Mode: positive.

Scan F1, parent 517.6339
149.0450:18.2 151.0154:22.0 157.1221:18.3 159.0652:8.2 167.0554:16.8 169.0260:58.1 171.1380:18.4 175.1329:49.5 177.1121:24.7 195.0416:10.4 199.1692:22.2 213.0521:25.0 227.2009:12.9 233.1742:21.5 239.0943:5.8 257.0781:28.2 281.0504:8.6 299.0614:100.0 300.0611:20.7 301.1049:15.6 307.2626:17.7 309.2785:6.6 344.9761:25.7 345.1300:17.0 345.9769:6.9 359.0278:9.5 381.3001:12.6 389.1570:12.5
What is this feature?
Likely siloxane background ion. Estimated probability 0.95. RT = 37.6 min

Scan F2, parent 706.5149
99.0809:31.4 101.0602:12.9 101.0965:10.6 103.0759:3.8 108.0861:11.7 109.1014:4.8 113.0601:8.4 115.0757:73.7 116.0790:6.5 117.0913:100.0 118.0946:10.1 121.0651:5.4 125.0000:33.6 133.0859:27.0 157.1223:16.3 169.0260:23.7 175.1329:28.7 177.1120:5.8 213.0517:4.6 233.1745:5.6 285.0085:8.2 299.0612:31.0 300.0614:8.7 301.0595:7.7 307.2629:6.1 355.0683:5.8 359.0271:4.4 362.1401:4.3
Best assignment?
By mass alone: 121.0651 C8H9O+, 117.0913 C6H13O2+, 115.0757 C6H11O2+, 113.0601 C6H9O2+, 101.0965 C6H13O+, 101.0602 C5H9O2+, 99.0809 C6H11O+. Formula: undetermined. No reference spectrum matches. RT = 37.6 min

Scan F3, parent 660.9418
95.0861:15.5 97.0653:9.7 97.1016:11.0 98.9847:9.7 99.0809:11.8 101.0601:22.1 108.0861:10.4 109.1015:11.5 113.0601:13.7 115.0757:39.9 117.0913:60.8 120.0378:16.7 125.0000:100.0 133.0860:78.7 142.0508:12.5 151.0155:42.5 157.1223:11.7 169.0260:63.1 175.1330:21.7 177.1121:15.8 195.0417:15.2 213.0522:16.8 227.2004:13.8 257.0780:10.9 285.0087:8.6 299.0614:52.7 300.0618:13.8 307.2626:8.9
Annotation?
By mass alone: 142.0508 C6H8NO3+, 117.0913 C6H13O2+, 115.0757 C6H11O2+, 113.0601 C6H9O2+, 109.1015 C8H13+, 101.0601 C5H9O2+, 99.0809 C6H11O+, 97.1016 C7H13+, 97.0653 C6H9O+, 95.0861 C7H11+. Formula: undetermined. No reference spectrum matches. RT = 37.6 min

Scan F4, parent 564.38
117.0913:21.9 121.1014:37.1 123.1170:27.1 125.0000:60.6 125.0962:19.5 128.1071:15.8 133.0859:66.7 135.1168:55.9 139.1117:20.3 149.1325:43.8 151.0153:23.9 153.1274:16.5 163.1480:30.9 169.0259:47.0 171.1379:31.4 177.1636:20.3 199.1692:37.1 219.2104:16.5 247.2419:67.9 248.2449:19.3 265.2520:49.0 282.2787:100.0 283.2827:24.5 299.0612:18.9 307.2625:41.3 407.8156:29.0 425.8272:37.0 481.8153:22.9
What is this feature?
By mass alone: 149.1325 C11H17+, 135.1168 C10H15+, 123.1170 C9H15+, 121.1014 C9H13+, 117.0913 C6H13O2+. Formula: undetermined. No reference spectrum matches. RT = 37.6 min

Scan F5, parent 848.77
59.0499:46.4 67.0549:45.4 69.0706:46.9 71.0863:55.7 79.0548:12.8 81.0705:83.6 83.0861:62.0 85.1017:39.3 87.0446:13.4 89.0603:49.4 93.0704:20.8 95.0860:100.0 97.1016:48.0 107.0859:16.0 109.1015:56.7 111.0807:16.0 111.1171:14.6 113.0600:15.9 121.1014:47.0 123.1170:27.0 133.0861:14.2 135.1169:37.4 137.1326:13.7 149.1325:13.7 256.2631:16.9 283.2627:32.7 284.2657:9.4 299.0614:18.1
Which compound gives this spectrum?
By mass alone: 149.1325 C11H17+, 137.1326 C10H17+, 135.1169 C10H15+, 123.1170 C9H15+, 121.1014 C9H13+, 113.0600 C6H9O2+, 111.1171 C8H15+, 111.0807 C7H11O+, 109.1015 C8H13+, 107.0859 C8H11+, 97.1016 C7H13+, 95.0860 C7H11+, 93.0704 C7H9+, 89.0603 C4H9O2+, 87.0446 C4H7O2+, 85.1017 C6H13+, 83.0861 C6H11+, 81.0705 C6H9+, 79.0548 C6H7+, 71.0863 C5H11+, 69.0706 C5H9+, 67.0549 C5H7+, 59.0499 C3H7O+. Formula: undetermined. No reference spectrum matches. RT = 37.6 min

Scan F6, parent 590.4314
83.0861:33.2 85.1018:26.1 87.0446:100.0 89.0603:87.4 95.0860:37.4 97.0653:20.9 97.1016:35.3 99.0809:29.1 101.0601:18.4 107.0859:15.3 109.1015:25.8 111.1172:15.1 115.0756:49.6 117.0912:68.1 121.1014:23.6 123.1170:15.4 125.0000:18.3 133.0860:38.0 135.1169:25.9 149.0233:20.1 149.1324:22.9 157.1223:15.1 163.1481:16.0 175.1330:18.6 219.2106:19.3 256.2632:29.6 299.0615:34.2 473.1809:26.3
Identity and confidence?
By mass alone: 149.1324 C11H17+, 135.1169 C10H15+, 123.1170 C9H15+, 121.1014 C9H13+, 117.0912 C6H13O2+, 115.0756 C6H11O2+, 111.1172 C8H15+, 109.1015 C8H13+, 107.0859 C8H11+, 101.0601 C5H9O2+, 99.0809 C6H11O+, 97.1016 C7H13+, 97.0653 C6H9O+, 95.0860 C7H11+, 89.0603 C4H9O2+, 87.0446 C4H7O2+, 85.1018 C6H13+, 83.0861 C6H11+. Formula: undetermined. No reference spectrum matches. RT = 37.6 min

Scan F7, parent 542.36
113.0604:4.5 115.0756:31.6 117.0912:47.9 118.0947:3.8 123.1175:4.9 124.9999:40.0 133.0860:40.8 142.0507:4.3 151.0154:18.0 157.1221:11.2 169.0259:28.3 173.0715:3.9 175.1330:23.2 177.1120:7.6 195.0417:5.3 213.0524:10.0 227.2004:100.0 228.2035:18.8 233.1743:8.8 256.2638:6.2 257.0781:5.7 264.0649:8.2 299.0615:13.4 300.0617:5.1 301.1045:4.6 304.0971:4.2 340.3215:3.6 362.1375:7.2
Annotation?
By mass alone: 117.0912 C6H13O2+, 115.0756 C6H11O2+. Formula: undetermined. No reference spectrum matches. RT = 37.6 min

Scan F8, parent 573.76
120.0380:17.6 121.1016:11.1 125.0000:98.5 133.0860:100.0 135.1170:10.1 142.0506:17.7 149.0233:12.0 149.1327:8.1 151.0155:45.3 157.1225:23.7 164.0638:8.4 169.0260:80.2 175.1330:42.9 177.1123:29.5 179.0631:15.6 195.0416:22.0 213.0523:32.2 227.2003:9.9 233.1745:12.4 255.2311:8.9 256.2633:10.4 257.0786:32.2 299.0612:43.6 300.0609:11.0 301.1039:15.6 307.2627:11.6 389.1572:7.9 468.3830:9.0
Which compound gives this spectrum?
By mass alone: 149.1327 C11H17+, 142.0506 C6H8NO3+, 135.1170 C10H15+, 121.1016 C9H13+. Formula: undetermined. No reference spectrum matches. RT = 37.6 min

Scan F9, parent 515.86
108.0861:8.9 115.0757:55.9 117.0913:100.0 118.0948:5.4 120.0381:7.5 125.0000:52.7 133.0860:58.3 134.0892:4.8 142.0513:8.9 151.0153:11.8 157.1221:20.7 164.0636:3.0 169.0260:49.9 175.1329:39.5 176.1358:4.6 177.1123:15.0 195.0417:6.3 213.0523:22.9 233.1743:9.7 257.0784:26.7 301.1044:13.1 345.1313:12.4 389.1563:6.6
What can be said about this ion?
By mass alone: 117.0913 C6H13O2+, 115.0757 C6H11O2+. Formula: undetermined. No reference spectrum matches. RT = 37.6 min

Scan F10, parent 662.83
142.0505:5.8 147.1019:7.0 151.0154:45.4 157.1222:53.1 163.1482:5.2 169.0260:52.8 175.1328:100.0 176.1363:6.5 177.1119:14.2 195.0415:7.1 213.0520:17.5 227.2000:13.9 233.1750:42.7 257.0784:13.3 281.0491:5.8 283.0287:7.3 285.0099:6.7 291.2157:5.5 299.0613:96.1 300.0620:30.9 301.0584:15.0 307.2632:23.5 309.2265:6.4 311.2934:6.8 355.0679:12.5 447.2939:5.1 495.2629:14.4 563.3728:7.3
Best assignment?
By mass alone: 163.1482 C12H19+, 142.0505 C6H8NO3+. Formula: undetermined. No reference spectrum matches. RT = 37.7 min

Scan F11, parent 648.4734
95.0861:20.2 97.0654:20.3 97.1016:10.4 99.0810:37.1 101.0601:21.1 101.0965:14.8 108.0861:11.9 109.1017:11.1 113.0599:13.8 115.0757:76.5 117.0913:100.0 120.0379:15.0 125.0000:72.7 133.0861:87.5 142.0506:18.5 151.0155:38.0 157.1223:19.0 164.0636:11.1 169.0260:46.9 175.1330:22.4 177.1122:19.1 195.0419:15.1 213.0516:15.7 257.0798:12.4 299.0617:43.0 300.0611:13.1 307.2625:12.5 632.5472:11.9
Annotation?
By mass alone: 142.0506 C6H8NO3+, 117.0913 C6H13O2+, 115.0757 C6H11O2+, 109.1017 C8H13+, 101.0965 C6H13O+, 101.0601 C5H9O2+, 99.0810 C6H11O+, 97.1016 C7H13+, 97.0654 C6H9O+, 95.0861 C7H11+. Formula: undetermined. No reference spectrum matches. RT = 37.7 min

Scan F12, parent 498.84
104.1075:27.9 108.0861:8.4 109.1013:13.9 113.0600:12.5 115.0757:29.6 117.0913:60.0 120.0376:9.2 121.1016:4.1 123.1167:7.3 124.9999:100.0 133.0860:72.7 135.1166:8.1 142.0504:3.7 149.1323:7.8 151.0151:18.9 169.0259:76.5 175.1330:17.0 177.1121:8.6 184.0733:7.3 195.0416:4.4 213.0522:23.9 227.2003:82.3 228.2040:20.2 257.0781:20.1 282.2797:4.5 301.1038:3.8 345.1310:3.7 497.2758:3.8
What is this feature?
By mass alone: 123.1167 C9H15+, 117.0913 C6H13O2+, 115.0757 C6H11O2+, 113.0600 C6H9O2+, 109.1013 C8H13+, 104.1075 C5H14NO+. Formula: undetermined. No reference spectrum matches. RT = 37.7 min

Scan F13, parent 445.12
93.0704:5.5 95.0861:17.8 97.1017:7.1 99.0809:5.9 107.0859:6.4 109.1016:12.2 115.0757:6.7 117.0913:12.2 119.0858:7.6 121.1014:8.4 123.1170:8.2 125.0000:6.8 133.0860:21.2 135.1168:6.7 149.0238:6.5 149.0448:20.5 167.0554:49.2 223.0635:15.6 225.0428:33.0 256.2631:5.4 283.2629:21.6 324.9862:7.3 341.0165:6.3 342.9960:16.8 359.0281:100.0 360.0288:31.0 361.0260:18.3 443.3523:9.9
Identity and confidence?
Likely siloxane background ion. Estimated probability 0.95. RT = 37.7 min

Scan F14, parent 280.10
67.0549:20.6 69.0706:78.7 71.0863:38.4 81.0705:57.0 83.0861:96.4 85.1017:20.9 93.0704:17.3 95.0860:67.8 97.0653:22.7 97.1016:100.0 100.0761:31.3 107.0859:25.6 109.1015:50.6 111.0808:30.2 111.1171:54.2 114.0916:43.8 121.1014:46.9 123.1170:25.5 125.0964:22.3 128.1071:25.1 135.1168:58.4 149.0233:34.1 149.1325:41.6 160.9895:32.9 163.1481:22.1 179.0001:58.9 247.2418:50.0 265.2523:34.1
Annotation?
By mass alone: 149.1325 C11H17+, 135.1168 C10H15+, 123.1170 C9H15+, 121.1014 C9H13+, 114.0916 C6H12NO+, 111.1171 C8H15+, 111.0808 C7H11O+, 109.1015 C8H13+, 107.0859 C8H11+, 100.0761 C5H10NO+, 97.1016 C7H13+, 97.0653 C6H9O+, 95.0860 C7H11+, 93.0704 C7H9+, 85.1017 C6H13+, 83.0861 C6H11+, 81.0705 C6H9+, 71.0863 C5H11+, 69.0706 C5H9+, 67.0549 C5H7+. Formula: undetermined. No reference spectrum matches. RT = 37.7 min

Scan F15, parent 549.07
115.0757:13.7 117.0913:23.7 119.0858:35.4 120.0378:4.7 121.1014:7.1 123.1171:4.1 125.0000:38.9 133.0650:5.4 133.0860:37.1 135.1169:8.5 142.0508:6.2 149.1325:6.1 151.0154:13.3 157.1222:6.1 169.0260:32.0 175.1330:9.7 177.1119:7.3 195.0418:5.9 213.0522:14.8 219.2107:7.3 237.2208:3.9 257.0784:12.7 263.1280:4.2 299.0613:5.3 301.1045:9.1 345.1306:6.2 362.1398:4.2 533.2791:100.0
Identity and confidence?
By mass alone: 149.1325 C11H17+, 142.0508 C6H8NO3+, 135.1169 C10H15+, 121.1014 C9H13+, 119.0858 C9H11+, 117.0913 C6H13O2+, 115.0757 C6H11O2+. Formula: undetermined. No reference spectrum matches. RT = 37.7 min

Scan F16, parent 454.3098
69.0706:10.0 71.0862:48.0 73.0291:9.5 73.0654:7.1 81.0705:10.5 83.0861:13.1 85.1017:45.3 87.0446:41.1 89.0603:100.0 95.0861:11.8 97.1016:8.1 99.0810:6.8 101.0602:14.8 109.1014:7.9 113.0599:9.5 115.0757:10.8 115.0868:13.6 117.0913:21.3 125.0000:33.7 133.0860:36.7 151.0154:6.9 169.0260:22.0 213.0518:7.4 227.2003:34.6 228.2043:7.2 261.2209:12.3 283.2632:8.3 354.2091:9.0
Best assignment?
By mass alone: 117.0913 C6H13O2+, 115.0868 C5H11N2O+, 115.0757 C6H11O2+, 113.0599 C6H9O2+, 109.1014 C8H13+, 101.0602 C5H9O2+, 99.0810 C6H11O+, 97.1016 C7H13+, 95.0861 C7H11+, 89.0603 C4H9O2+, 87.0446 C4H7O2+, 85.1017 C6H13+, 83.0861 C6H11+, 81.0705 C6H9+, 73.0654 C4H9O+, 73.0291 C3H5O2+, 71.0862 C5H11+, 69.0706 C5H9+. Formula: undetermined. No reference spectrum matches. RT = 37.7 min

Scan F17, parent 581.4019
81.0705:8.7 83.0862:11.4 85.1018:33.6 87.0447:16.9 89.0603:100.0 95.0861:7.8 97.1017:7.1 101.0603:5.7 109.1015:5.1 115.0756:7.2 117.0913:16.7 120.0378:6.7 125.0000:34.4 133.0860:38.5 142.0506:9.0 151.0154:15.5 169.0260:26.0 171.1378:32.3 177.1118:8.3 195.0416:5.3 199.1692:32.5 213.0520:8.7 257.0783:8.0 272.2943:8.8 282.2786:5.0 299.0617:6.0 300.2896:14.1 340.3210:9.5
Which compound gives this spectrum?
By mass alone: 142.0506 C6H8NO3+, 117.0913 C6H13O2+, 115.0756 C6H11O2+, 109.1015 C8H13+, 101.0603 C5H9O2+, 97.1017 C7H13+, 95.0861 C7H11+, 89.0603 C4H9O2+, 87.0447 C4H7O2+, 85.1018 C6H13+, 83.0862 C6H11+, 81.0705 C6H9+. Formula: undetermined. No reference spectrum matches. RT = 37.7 min

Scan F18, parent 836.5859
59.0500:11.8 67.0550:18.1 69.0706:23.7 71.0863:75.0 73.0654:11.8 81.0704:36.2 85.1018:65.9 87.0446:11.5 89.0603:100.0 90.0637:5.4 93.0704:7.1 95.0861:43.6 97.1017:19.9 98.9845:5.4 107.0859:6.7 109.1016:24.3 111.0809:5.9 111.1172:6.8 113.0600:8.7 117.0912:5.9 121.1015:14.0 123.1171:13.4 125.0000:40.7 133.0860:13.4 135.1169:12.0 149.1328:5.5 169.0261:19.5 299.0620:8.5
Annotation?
By mass alone: 149.1328 C11H17+, 135.1169 C10H15+, 123.1171 C9H15+, 121.1015 C9H13+, 113.0600 C6H9O2+, 111.1172 C8H15+, 111.0809 C7H11O+, 109.1016 C8H13+, 107.0859 C8H11+, 97.1017 C7H13+, 95.0861 C7H11+, 93.0704 C7H9+, 89.0603 C4H9O2+, 87.0446 C4H7O2+, 85.1018 C6H13+, 81.0704 C6H9+, 73.0654 C4H9O+, 71.0863 C5H11+, 69.0706 C5H9+, 67.0550 C5H7+, 59.0500 C3H7O+. Formula: undetermined. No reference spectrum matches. RT = 37.7 min

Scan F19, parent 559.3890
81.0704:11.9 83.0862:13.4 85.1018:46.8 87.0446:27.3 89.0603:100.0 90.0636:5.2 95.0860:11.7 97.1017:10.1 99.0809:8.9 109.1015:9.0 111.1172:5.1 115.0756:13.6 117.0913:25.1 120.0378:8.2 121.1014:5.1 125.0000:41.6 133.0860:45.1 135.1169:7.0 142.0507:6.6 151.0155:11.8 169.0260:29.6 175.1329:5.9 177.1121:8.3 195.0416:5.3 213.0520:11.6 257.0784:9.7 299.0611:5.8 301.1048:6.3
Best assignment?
By mass alone: 142.0507 C6H8NO3+, 135.1169 C10H15+, 121.1014 C9H13+, 117.0913 C6H13O2+, 115.0756 C6H11O2+, 111.1172 C8H15+, 109.1015 C8H13+, 99.0809 C6H11O+, 97.1017 C7H13+, 95.0860 C7H11+, 89.0603 C4H9O2+, 87.0446 C4H7O2+, 85.1018 C6H13+, 83.0862 C6H11+, 81.0704 C6H9+. Formula: undetermined. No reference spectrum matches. RT = 37.7 min

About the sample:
Species: Theonella swinhoei
Mass spectrometer: Q Exactive
Preparation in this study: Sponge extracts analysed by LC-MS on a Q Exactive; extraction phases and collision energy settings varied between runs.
Study: Theonella swinhoei (white chemotype)
Accession: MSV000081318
